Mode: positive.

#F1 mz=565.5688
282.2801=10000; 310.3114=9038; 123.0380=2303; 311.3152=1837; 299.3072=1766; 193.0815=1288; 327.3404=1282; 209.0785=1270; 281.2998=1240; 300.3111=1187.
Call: Tentative composition C36H73N2O2+. A better scan would help confirm this. (p = 0.81). Observed at 718 s.
Candidates for C36H72N2O2 [M+H]+, with the chance of each: N-[2-(hexadecanoylamino)ethyl]octadecanamide, CCCCCCCCCCCCCCCCCC(=O)NCCNC(=O)CCCCCCCCCCCCCCC 25% | N-[4-(hexadecanoylamino)butyl]hexadecanamide, CCCCCCCCCCCCCCCC(=O)NCCCCNC(=O)CCCCCCCCCCCCCCC 7% | other 68%
Fragment ions: 282.2801 C18H36NO+ | 299.3072 C18H39N2O+ | 310.3114 C20H40NO+

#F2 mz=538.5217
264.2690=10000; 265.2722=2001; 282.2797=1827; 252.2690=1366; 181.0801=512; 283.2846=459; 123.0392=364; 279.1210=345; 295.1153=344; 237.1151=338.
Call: Probably Cer 34:1;O2, C34H67NO3, as [M+H]+. (p = 0.76). Observed at 778 s.
Fragment ions: 252.2690 C17H34N+ | 264.2690 C18H34N+ | 282.2797 C18H36NO+

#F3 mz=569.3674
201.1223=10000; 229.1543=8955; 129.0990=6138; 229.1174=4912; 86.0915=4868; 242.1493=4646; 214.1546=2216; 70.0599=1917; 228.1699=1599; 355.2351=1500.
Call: C27H49N6O7+; most likely C27H48N6O7 as [M+H]+. No structure assigned. (p = 0.71). Observed at 315 s.
Fragment ions: 201.1223 C9H17N2O3+ | 214.1546 C10H20N3O2+ | 228.1699 C11H22N3O2+ | 229.1543 C11H21N2O3+ | 242.1493 C11H20N3O3+ | 355.2351 C17H31N4O4+

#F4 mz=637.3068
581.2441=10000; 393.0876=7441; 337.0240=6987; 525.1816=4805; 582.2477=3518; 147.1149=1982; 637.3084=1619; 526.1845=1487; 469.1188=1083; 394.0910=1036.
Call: Tentative composition C33H51O8P2+. (p = 0.58). Observed at 595 s.
Candidates for C33H50O8P2 [M+H]+, with the chance of each: CC(C)(C)c1ccc(OP2(=O)OCC3(CO2)COP(=O)(Oc2ccc(C(C)(C)C)cc2C(C)(C)C)OC3)c(C(C)(C)C)c1 47% | other 53%
Fragment ions: 393.0876 C15H23O8P2+ | 469.1188 C21H27O8P2+ loss of C12H24 | 525.1816 C25H35O8P2+ loss of C8H16 | 581.2441 C29H43O8P2+ loss of C4H8 | 637.3084 C33H51O8P2+ (precursor)

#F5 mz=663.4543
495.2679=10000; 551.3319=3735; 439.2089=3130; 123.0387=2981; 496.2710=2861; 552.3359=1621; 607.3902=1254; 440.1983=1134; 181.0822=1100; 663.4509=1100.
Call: [M+H]+ of C42H63O4P; best candidate, uncertain: Tris(2,4-di-tert-butylphenyl)phosphate, CC(C)(C)c1ccc(OP(=O)(Oc2ccc(C(C)(C)C)cc2C(C)(C)C)Oc2ccc(C(C)(C)C)cc2C(C)(C)C)c(C(C)(C)C)c1. Class: Organic phosphoric acids and derivatives. (p = 0.53). Observed at 824 s.
Candidates for C42H63O4P [M+H]+, with the chance of each: Tris(2,4-di-tert-butylphenyl)phosphate, CC(C)(C)c1ccc(OP(=O)(Oc2ccc(C(C)(C)C)cc2C(C)(C)C)Oc2ccc(C(C)(C)C)cc2C(C)(C)C)c(C(C)(C)C)c1 53% | tris(2,6-ditert-butylphenyl) phosphate, CC(C)(C)c1cccc(C(C)(C)C)c1OP(=O)(Oc1c(C(C)(C)C)cccc1C(C)(C)C)Oc1c(C(C)(C)C)cccc1C(C)(C)C 6% | tris(2,5-ditert-butylphenyl) phosphate, CC(C)(C)c1ccc(C(C)(C)C)c(OP(=O)(Oc2cc(C(C)(C)C)ccc2C(C)(C)C)Oc2cc(C(C)(C)C)ccc2C(C)(C)C)c1 4% | other 37%
Fragment ions: 495.2679 C30H40O4P+ loss of C12H24 | 551.3319 C34H48O4P+ loss of C8H16 | 607.3902 C38H56O4P+ loss of C4H8 | 663.4509 C42H64O4P+ (precursor)

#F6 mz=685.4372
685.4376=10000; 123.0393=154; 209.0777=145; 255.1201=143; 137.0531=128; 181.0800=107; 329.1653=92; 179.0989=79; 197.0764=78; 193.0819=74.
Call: The ion is C42H63NaO4P+. This ion alone may not settle the call. Observed at 824 s.

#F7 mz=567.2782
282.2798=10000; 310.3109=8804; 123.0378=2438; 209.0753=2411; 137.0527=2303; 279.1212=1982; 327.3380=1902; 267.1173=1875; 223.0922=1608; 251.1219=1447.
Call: Tentative composition C29H43O11+. The call may need more than this one scan. Some main peaks are unassigned, so the spectrum may be mixed. Observed at 715 s.

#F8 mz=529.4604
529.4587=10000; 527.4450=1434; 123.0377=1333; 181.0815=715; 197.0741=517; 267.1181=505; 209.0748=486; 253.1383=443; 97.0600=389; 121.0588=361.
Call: The ion is C33H62NaO3+. This ion alone may not settle the call. Observed at 720 s.

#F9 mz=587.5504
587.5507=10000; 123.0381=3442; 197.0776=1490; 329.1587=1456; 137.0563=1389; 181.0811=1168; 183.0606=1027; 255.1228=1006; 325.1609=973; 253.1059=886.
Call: Tentative composition C36H72N2NaO2+. This ion alone may not settle the call. Observed at 722 s.

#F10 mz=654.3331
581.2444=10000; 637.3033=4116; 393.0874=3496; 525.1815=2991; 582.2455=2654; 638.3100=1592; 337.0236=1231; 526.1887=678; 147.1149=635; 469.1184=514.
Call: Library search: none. Ranked ion formulas (unconfirmed): C42H44N3O4+ (93% of fragment height). Mass differences fit NH3 to 637.3033. Observed at 594 s.

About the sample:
Sample origin: Homo sapiens
Mass spectrometer: maXis
Material: sputum
Clinical group: cystic fibrosis
Extract: ethyl acetate and methanol
Method: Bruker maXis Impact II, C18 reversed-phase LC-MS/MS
Dataset: Longitudinal CF Sputum Samples
